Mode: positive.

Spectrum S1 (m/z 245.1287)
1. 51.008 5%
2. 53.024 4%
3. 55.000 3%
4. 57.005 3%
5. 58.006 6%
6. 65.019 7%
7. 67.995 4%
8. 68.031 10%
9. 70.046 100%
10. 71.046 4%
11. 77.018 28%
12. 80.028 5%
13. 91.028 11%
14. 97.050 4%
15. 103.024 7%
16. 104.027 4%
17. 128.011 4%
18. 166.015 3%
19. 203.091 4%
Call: Ion formula probably C14H17N2O2+. This scan alone may not settle the call. Much of the strong signal is not assigned to this ion. Elutes at 1.3 min.

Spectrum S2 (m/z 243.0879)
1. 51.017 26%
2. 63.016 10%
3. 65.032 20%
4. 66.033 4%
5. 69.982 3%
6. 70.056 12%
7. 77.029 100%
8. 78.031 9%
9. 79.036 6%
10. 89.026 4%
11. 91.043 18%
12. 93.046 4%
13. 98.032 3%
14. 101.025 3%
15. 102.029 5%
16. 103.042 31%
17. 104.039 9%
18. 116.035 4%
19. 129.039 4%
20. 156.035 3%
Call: The ion is C12H11N4O2+. This scan alone may not settle the call. Much of the strong signal is not assigned to this ion. Elutes at 1.3 min.

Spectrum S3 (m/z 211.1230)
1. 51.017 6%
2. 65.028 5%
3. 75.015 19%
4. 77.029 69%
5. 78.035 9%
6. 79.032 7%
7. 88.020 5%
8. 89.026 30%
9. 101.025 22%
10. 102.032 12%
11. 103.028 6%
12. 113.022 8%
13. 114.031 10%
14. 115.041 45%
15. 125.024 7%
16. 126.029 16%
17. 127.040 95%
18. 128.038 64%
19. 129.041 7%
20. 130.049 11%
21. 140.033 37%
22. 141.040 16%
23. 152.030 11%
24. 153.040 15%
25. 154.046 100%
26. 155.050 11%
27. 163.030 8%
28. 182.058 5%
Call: The ion is C14H15N2+. This scan alone may not settle the call. Much of the strong signal is not assigned to this ion. Elutes at 1.3 min.

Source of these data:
Species: Antarctic bacteria
MS platform: Agilent QTOF
Study: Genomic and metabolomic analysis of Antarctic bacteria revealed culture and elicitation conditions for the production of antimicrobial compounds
Keywords: Metabolome, Antarctic, Bacteria
MassIVE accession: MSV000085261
